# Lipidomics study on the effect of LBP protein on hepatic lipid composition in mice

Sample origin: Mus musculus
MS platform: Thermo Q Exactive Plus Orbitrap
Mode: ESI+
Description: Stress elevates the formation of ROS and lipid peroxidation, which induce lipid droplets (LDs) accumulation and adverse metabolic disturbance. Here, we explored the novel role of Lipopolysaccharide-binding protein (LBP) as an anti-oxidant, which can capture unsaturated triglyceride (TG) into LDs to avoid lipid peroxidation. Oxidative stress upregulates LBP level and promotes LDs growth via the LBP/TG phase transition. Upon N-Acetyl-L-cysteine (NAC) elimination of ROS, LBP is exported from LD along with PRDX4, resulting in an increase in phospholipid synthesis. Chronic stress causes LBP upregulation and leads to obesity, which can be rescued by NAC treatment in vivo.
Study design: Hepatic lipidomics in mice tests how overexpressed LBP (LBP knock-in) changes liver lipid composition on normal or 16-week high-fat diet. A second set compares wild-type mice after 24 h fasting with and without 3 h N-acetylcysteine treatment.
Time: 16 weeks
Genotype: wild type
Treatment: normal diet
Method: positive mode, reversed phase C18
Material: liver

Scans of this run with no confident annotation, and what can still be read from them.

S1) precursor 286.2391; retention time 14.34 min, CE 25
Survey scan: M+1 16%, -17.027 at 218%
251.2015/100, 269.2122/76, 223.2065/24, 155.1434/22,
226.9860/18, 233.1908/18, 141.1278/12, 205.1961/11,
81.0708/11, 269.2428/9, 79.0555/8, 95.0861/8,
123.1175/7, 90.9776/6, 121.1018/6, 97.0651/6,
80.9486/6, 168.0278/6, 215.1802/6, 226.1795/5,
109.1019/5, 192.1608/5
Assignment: C16H32NO3+; most likely C16H28O3 as [M+NH4]+. No structure assigned.

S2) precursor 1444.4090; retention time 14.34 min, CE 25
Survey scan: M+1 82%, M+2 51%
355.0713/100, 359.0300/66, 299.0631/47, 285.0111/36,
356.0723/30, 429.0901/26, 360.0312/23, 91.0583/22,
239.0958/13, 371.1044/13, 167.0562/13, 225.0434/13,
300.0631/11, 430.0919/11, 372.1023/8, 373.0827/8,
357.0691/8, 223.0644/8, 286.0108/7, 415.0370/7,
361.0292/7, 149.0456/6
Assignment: Likely siloxane background ion. Estimated probability 0.95.

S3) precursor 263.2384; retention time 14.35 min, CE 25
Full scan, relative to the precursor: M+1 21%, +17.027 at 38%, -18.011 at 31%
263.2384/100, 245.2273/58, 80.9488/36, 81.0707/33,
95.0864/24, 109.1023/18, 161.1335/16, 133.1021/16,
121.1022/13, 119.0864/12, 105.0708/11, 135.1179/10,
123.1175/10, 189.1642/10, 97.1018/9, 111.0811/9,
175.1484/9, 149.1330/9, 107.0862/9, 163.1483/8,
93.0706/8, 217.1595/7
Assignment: Composition C18H31O+; not identified further. Estimated probability 1.00.
Peak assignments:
m/z 81.0707 C6H9+
m/z 93.0706 C7H9+
m/z 95.0864 C7H11+
m/z 97.1018 C7H13+
m/z 105.0708 C8H9+
m/z 107.0862 C8H11+
m/z 109.1023 C8H13+
m/z 111.0811 C7H11O+
m/z 119.0864 C9H11+
m/z 121.1022 C9H13+
m/z 123.1175 C9H15+
m/z 133.1021 C10H13+
m/z 135.1179 C10H15+
m/z 149.1330 C11H17+
m/z 161.1335 C12H17+
m/z 263.2384 precursor

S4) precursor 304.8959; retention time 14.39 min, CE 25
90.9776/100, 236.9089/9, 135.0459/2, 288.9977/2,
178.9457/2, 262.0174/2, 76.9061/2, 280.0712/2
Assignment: Likely inorganic or metal-containing ion. A better scan would help confirm this. Estimated probability 0.78.

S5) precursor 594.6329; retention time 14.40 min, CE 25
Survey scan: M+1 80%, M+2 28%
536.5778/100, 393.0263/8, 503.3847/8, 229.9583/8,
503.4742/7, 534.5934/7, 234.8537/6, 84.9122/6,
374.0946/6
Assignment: Likely inorganic or metal-containing ion. Estimated probability 0.65.

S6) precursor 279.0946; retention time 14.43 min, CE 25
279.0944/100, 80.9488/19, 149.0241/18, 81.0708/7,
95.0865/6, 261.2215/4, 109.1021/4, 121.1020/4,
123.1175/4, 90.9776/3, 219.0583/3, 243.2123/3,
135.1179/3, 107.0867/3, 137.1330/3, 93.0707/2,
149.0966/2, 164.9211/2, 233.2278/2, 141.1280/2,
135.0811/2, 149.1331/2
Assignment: Best ion formula, uncertain: C18H16OP+. A better scan would help confirm this. The spectrum may be mixed.

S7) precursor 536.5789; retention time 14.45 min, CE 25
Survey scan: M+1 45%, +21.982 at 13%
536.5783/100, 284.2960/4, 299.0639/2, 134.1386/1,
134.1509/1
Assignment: Likely siloxane background ion. A better scan would help confirm this. Estimated probability 0.93.

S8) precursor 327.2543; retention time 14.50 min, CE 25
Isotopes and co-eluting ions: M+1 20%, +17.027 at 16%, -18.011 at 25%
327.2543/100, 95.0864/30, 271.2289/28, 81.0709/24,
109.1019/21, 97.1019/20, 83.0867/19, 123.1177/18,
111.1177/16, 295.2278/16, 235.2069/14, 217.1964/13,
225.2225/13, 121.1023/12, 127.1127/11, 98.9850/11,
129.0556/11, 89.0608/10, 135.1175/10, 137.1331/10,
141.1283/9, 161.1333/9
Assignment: Composition C19H35O4+; not identified further. A better scan would help confirm this. Estimated probability 0.95.
Peak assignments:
m/z 81.0709 C6H9+
m/z 83.0867 C6H11+
m/z 95.0864 C7H11+
m/z 97.1019 C7H13+
m/z 109.1019 C8H13+
m/z 111.1177 C8H15+
m/z 121.1023 C9H13+
m/z 123.1177 C9H15+
m/z 127.1127 C8H15O+
m/z 129.0556 C6H9O3+
m/z 135.1175 C10H15+
m/z 137.1331 C10H17+
m/z 141.1283 C9H17O+
m/z 161.1333 C12H17+
m/z 217.1964 C16H25+
m/z 225.2225 C15H29O+
m/z 235.2069 C16H27O+ loss of C3H8O3
m/z 271.2289 C16H31O3+ loss of C3H4O
m/z 327.2543 precursor

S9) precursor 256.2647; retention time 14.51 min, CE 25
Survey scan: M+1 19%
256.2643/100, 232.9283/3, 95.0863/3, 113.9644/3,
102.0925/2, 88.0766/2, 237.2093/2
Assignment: C16H34NO+; most likely C16H33NO as [M+H]+. No structure assigned.

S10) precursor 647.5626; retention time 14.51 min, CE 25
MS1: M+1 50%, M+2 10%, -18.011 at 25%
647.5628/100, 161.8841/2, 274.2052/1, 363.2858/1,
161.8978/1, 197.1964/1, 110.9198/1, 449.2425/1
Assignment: Composition C39H76NaO5+; not identified further. A better scan would help confirm this.

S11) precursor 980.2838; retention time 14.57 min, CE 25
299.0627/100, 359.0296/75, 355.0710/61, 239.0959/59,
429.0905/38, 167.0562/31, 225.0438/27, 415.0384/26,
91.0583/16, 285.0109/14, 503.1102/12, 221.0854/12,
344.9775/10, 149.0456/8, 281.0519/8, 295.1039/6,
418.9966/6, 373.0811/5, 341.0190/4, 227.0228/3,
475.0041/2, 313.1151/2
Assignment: Likely siloxane background ion. Estimated probability 0.95.

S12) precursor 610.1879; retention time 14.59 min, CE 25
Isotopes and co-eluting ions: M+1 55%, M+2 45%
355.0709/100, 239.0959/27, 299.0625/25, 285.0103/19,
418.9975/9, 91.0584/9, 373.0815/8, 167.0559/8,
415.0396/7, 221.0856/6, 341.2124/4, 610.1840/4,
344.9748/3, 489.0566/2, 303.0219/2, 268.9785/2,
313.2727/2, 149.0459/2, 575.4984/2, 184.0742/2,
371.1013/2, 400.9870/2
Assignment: Likely siloxane background ion. Estimated probability 0.95.

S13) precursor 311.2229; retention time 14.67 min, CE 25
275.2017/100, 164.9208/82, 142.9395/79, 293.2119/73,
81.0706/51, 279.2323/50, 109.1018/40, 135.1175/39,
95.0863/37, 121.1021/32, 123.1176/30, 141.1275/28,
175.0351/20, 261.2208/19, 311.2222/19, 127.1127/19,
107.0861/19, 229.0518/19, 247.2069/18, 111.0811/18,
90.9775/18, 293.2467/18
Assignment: Composition C18H31O4+; not identified further. The spectrum may be mixed.

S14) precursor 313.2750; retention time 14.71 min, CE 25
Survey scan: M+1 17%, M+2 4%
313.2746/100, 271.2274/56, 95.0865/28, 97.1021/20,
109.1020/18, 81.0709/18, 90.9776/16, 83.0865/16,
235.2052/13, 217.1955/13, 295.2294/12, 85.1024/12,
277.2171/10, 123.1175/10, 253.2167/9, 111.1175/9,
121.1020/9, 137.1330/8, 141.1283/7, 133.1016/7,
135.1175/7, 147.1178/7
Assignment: Composition C19H37O3+; not identified further. Possibly formed in the source. Estimated probability 0.99.
Peak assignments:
m/z 81.0709 C6H9+
m/z 83.0865 C6H11+
m/z 85.1024 C6H13+
m/z 95.0865 C7H11+
m/z 97.1021 C7H13+
m/z 109.1020 C8H13+
m/z 111.1175 C8H15+
m/z 121.1020 C9H13+
m/z 123.1175 C9H15+
m/z 133.1016 C10H13+
m/z 135.1175 C10H15+
m/z 137.1330 C10H17+
m/z 141.1283 C9H17O+
m/z 147.1178 C11H15+
m/z 313.2746 precursor

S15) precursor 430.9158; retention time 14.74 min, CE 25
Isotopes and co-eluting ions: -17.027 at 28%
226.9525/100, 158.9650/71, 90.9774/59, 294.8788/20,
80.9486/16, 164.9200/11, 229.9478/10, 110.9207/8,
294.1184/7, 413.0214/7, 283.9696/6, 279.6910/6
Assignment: Likely salt cluster ion: C6H6O12Na7+. Estimated probability 0.84.

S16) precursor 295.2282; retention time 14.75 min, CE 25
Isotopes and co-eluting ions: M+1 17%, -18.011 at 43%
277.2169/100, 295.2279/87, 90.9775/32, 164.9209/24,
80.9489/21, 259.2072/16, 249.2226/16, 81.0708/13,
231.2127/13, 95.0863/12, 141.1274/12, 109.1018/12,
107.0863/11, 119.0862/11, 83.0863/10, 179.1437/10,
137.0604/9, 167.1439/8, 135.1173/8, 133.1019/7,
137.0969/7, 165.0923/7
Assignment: C18H31O3+; most likely C18H30O3 as [M+H]+. No structure assigned.

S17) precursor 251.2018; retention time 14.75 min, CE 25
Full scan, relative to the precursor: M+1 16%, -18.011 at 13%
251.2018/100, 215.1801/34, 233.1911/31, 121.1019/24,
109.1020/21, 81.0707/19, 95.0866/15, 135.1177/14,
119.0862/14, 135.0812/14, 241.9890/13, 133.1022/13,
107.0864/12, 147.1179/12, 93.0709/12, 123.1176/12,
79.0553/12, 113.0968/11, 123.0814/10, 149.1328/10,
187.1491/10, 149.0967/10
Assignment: Composition C16H27O2+; not identified further. Estimated probability 1.00.
Peak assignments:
m/z 79.0553 C6H7+
m/z 81.0707 C6H9+
m/z 93.0709 C7H9+
m/z 95.0866 C7H11+
m/z 107.0864 C8H11+
m/z 109.1020 C8H13+
m/z 113.0968 C7H13O+
m/z 119.0862 C9H11+
m/z 121.1019 C9H13+
m/z 123.0814 C8H11O+
m/z 123.1176 C9H15+
m/z 133.1022 C10H13+
m/z 135.0812 C9H11O+
m/z 135.1177 C10H15+
m/z 147.1179 C11H15+
m/z 149.0967 C10H13O+
m/z 149.1328 C11H17+
m/z 187.1491 C14H19+ loss of C2H8O2
m/z 233.1911 C16H25O+ loss of H2O
m/z 251.2018 precursor

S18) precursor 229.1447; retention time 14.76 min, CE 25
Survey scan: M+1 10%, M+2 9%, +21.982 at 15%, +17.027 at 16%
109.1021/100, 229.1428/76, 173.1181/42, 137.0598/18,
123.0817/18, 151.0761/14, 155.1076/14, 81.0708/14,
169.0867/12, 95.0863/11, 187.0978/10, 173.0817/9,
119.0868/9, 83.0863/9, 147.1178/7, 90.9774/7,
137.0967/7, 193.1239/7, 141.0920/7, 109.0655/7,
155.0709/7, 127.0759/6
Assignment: Losses from the precursor: C3H6 to 187.0978. Ranked ion formulas (unconfirmed): C12H21O4+ (82% of fragment height). The first would be C12H20O4 as [M+H]+. Under C12H21O4+: fragments: 193.1239 C12H17O2+, 187.0978 C9H15O4+, 173.1181 C9H17O3+, 173.0817 C8H13O4+, 169.0867 C9H13O3+, 155.1076 C9H15O2+, 155.0709 C8H11O3+, 151.0761 C9H11O2+, 147.1178 C11H15+, 141.0920 C8H13O2+, 137.0967 C9H13O+, 127.0759 C7H11O2+, 123.0817 C8H11O+, 119.0868 C9H11+, 109.1021 C8H13+, 109.0655 C7H9O+, 95.0863 C7H11+, 83.0863 C6H11+, 81.0708 C6H9+. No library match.

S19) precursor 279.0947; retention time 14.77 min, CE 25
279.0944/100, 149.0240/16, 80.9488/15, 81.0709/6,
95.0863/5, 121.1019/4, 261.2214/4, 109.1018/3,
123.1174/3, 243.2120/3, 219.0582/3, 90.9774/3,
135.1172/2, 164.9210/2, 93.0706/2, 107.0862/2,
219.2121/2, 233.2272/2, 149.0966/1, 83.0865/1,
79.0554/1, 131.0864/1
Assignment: Best ion formula, uncertain: C18H16OP+. A better scan would help confirm this. The spectrum may be mixed.

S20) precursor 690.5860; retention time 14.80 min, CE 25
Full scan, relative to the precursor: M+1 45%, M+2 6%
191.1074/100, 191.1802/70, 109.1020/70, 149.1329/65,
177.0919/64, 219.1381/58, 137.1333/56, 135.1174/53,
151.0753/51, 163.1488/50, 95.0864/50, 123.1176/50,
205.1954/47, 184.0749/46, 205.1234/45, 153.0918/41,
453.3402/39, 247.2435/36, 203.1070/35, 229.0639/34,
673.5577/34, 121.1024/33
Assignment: Fragments with one fitting formula: 137.1333 C10H17+, 135.1174 C10H15+, 123.1176 C9H15+, 121.1024 C9H13+, 109.1020 C8H13+, 95.0864 C7H11+. No formula scored well. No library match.

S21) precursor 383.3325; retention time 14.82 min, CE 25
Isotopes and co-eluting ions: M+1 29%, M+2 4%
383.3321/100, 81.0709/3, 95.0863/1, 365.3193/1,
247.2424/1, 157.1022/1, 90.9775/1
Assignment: C27H43O+; most likely C27H42O as [M+H]+. No structure assigned. Class: Steroids and steroid derivatives. Estimated probability 0.80.
Peak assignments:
m/z 81.0709 C6H9+
m/z 95.0863 C7H11+
m/z 157.1022 C12H13+
m/z 383.3321 precursor
Candidates, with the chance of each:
3,5-cholestadien-7-one, CC(C)CCCC(C)C1CCC2C3C(=O)C=C4C=CCCC4(C)C3CCC12C as [M+H]+ (0.51)
CC(C)CCCC(C)C1CCC2C3=CC=C4CC(=O)CCC4(C)C3CCC21C as [M+H]+ (0.13)
7-Oxocholesterol, CC(C)CCCC(C)C1CCC2C3C(=O)C=C4CC(O)CCC4(C)C3CCC12C as [M+H-H2O]+ (0.04)
CC(C)CCCC(C)C1CCC2C3C(C=O)=C4C=CCCC4(C)C3CCC12C as [M+H]+ (0.04)
something else (0.28)

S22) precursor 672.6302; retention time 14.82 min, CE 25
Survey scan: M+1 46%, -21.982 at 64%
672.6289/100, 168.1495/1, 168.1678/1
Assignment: Composition C42H83NNaO3+; not identified further. This ion alone may not settle the call.
